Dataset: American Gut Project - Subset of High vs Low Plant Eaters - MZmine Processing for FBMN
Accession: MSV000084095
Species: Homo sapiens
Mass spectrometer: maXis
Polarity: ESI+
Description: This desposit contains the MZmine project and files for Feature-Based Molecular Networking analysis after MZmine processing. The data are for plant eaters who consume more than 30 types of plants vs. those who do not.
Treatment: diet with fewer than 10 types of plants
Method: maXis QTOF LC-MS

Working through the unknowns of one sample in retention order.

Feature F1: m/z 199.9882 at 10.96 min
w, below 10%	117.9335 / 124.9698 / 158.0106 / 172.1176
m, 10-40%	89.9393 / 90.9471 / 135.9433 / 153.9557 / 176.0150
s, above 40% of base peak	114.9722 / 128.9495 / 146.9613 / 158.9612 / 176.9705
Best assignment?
Likely inorganic or metal-containing ion. Estimated probability 0.80.

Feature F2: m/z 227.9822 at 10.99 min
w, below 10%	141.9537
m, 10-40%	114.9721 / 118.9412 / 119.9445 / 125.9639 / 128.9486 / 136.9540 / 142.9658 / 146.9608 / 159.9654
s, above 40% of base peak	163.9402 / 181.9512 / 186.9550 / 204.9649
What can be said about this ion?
Likely inorganic or metal-containing ion. Estimated probability 0.80.

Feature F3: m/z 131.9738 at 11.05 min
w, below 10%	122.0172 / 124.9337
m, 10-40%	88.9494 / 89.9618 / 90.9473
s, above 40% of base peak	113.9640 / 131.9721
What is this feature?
Likely inorganic or metal-containing ion. Estimated probability 0.80.

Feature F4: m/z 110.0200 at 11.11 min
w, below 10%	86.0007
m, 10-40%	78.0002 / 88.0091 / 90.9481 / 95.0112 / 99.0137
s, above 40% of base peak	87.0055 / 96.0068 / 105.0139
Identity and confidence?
Reads as magnesium adduct ion (MgC2H4N3O+). This scan alone may not settle the call. Estimated probability 0.90.

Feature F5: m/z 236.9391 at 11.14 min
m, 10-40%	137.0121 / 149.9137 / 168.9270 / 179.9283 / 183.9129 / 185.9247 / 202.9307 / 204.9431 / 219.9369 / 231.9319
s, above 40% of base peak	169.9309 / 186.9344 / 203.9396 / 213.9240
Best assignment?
Likely inorganic or metal-containing ion. Estimated probability 0.80.

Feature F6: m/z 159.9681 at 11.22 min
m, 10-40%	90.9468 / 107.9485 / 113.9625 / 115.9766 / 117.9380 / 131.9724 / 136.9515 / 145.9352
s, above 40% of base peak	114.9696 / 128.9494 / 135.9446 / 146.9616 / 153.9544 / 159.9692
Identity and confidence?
Likely inorganic or metal-containing ion. Estimated probability 0.80.

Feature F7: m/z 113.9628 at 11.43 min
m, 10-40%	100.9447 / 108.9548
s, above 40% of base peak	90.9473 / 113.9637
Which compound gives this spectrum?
Reads as iron adduct ion (FeC2H4NO+). This scan alone may not settle the call. Estimated probability 0.93.

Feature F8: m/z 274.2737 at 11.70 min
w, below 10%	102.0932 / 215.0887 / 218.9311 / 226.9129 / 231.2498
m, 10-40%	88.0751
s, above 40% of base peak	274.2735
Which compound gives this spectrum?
The ion is C16H36NO2+.

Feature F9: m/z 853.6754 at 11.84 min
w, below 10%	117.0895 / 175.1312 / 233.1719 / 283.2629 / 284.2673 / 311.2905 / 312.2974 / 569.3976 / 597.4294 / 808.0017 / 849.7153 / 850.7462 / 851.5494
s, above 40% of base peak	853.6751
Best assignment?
Tentative composition C48H94NaO10+. This ion alone may not settle the call.

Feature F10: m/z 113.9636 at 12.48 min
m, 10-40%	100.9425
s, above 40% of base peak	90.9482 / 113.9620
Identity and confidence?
Reads as iron adduct ion (FeC2H4NO+). This scan alone may not settle the call. Estimated probability 0.94.

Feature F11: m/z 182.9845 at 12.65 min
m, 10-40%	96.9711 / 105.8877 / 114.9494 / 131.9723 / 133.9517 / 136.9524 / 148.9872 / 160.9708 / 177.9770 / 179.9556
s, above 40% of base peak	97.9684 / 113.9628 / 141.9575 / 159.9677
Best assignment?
Likely inorganic or metal-containing ion. Estimated probability 0.80.

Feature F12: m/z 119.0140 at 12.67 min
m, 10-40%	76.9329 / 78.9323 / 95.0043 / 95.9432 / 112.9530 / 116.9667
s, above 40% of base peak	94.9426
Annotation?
Likely inorganic or metal-containing ion. Estimated probability 0.80.

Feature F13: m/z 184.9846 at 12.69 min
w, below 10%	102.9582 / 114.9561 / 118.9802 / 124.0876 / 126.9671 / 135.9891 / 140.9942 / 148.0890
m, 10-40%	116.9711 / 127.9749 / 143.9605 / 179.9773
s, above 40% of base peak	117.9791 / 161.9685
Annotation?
Likely inorganic or metal-containing ion. Estimated probability 0.80.

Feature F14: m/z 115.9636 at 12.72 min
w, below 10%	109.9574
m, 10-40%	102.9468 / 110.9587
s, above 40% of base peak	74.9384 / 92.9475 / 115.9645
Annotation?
Likely inorganic or metal-containing ion. Estimated probability 0.80.

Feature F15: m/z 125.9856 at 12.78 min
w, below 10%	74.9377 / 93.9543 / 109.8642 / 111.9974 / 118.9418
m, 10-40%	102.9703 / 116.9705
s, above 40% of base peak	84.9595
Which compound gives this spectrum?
Likely inorganic or metal-containing ion. Estimated probability 0.80.

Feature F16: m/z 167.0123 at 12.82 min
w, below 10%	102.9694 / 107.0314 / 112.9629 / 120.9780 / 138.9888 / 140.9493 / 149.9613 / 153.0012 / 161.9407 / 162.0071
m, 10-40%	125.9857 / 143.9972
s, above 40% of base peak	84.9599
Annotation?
Likely inorganic or metal-containing ion. Estimated probability 0.80.

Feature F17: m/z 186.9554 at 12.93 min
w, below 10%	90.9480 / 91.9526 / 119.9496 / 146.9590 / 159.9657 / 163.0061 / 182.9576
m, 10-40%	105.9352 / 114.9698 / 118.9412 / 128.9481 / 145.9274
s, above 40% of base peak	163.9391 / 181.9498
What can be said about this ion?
Likely inorganic or metal-containing ion. Estimated probability 0.80.

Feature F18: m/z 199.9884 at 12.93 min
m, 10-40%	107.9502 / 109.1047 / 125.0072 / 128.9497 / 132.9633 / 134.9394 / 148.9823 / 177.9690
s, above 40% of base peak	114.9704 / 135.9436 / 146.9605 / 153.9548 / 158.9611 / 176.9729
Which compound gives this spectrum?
Likely inorganic or metal-containing ion. Estimated probability 0.80.

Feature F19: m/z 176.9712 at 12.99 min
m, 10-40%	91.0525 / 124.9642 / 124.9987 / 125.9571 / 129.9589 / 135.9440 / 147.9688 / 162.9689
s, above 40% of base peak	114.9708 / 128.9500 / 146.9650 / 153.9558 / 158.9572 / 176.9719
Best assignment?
Likely inorganic or metal-containing ion. Estimated probability 0.80.

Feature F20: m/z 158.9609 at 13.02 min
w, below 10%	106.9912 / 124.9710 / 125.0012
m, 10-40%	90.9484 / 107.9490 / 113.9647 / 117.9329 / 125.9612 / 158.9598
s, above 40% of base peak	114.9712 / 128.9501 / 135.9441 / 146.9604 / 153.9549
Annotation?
Likely inorganic or metal-containing ion. Estimated probability 0.80.

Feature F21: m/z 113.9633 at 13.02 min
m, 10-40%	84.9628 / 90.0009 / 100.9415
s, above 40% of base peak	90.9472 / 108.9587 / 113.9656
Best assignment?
Likely inorganic or metal-containing ion. Estimated probability 0.65.

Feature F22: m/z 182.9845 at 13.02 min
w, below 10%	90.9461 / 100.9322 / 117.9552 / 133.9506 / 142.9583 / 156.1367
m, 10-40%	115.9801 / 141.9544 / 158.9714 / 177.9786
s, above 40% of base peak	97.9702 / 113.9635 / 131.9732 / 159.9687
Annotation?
Likely inorganic or metal-containing ion. Estimated probability 0.80.
